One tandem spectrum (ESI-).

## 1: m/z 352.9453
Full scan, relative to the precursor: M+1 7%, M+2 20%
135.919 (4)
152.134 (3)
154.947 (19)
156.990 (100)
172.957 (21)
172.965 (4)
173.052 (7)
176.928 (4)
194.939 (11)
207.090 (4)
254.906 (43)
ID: Reads as salt cluster ion (C6H12O10PK2-). (p = 0.93). Retention 399 s. CE 35.

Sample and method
Species: Homo sapiens
Mass spectrometer: Thermo Orbitrap Fusion Lumos Tribrid
Study design: Pre-infusion CD19 CAR-T cell products from leukemia patients were profiled by untargeted metabolomics. The design compares products from patients with long-term versus short-term clinical response.
Run details: material: pre-infusion CD19 CAR-T cells; clinical group: leukemia; method: HILIC negative mode; sample source: CAR-T cells; outcome: Short term responders
Study: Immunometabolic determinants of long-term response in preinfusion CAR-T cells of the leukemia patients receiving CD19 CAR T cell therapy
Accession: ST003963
